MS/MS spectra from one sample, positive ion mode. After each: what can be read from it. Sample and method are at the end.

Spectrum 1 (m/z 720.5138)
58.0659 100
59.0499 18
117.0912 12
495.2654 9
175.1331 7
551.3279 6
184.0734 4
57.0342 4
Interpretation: Fragments with one fitting formula: 117.0912 C6H13O2+, 59.0499 C3H7O+, 58.0659 C3H8N+. No confident formula. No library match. RT 27.8 min.

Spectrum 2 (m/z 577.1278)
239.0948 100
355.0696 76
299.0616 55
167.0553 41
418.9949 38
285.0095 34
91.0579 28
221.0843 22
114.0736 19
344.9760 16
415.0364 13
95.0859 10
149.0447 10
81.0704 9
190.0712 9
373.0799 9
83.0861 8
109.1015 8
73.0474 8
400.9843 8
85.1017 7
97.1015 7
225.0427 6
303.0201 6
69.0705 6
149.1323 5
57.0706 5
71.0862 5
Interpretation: Reads as siloxane background ion. RT 27.7 min.

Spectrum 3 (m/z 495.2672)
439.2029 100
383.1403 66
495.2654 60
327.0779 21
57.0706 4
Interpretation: [M+H]+ of C30H39O4P; best candidate, uncertain: tris(4-tert-butylphenyl) phosphate, CC(C)(C)c1ccc(OP(=O)(Oc2ccc(C(C)(C)C)cc2)Oc2ccc(C(C)(C)C)cc2)cc1. RT 27.9 min.
Assigned peaks: 495.2654: precursor; 439.2029: C26H32O4P+ loss of C4H8; 383.1403: C22H24O4P+; 327.0779: C18H16O4P+; 57.0706: C4H9+
Ranked candidates for C30H39O4P [M+H]+: tris(4-tert-butylphenyl) phosphate, CC(C)(C)c1ccc(OP(=O)(Oc2ccc(C(C)(C)C)cc2)Oc2ccc(C(C)(C)C)cc2)cc1: 53%; Tris(tert-butylphenyl) phosphate, CC(C)(C)c1ccccc1OP(=O)(Oc1ccccc1C(C)(C)C)Oc1ccccc1C(C)(C)C: 9%; tris[4-(2-methylpropyl)phenyl] phosphate, CC(C)Cc1ccc(OP(=O)(Oc2ccc(CC(C)C)cc2)Oc2ccc(CC(C)C)cc2)cc1: 6%; other: 32%

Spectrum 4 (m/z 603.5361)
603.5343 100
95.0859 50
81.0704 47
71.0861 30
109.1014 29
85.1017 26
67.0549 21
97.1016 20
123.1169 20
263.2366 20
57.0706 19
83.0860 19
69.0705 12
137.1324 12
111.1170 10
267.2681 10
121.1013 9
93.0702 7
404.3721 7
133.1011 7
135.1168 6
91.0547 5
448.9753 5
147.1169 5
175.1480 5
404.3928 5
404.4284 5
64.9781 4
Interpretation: Ion C39H71O4+, likely [M+H-H2O]+ of C39H72O5; structure open. RT 28.0 min.
Assigned peaks: 603.5343: precursor; 267.2681: C18H35O+; 263.2366: C18H31O+; 175.1480: C13H19+; 147.1169: C11H15+; 137.1324: C10H17+; 135.1168: C10H15+; 133.1011: C10H13+; 123.1169: C9H15+; 121.1013: C9H13+; 111.1170: C8H15+; 109.1014: C8H13+; 97.1016: C7H13+; 95.0859: C7H11+; 93.0702: C7H9+; 91.0547: C7H7+; 85.1017: C6H13+; 83.0860: C6H11+; 81.0704: C6H9+; 71.0861: C5H11+; 69.0705: C5H9+; 67.0549: C5H7+; 57.0706: C4H9+

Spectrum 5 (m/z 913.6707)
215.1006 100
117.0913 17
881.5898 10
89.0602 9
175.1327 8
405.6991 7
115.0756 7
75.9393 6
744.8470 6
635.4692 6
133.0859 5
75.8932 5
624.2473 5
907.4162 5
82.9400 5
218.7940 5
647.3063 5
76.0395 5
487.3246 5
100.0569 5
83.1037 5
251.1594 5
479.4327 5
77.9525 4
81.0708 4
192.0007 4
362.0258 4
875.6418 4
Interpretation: Ion formula C57H94KO6+; adduct and structure open. This ion alone may not settle the call. Some main peaks are unassigned, so the spectrum may be mixed. RT 27.8 min.

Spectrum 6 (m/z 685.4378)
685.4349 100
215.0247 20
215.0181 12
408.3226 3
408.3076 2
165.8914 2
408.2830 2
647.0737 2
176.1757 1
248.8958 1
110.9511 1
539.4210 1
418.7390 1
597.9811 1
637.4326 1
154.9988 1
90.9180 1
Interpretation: Ion formula C42H63NaO4P+; adduct and structure open. This ion alone may not settle the call. RT 27.9 min.

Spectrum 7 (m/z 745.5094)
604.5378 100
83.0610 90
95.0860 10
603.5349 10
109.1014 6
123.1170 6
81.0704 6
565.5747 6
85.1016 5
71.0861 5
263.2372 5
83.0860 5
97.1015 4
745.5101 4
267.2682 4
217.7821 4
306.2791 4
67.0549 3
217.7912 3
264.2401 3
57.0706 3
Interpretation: Fragments with one fitting formula: 123.1170 C9H15+, 109.1014 C8H13+, 95.0860 C7H11+, 85.1016 C6H13+, 83.0610 C4H7N2+, 81.0704 C6H9+, 71.0861 C5H11+. No confident formula. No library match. RT 27.8 min.

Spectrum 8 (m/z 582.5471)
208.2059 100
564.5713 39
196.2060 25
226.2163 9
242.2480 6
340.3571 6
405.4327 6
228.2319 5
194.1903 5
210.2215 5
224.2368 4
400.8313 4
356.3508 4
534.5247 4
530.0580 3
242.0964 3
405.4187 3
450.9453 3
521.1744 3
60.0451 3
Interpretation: Ion C36H72NO4+, likely [M+H]+ of C36H71NO4; structure open. RT 27.7 min.
Assigned peaks: 340.3571: C22H46NO+; 242.2480: C15H32NO+; 228.2319: C14H30NO+; 226.2163: C14H28NO+; 224.2368: C15H30N+; 210.2215: C14H28N+; 208.2059: C14H26N+; 196.2060: C13H26N+; 194.1903: C13H24N+

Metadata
Source: Euploea core
Instrument: Q Exactive
Study design: Untargeted metabolomics of a gut segment (midgut, MG1) from the butterfly Euploea core.
Project: Euploeacore ECMG1gutsegment untargeted mzxml
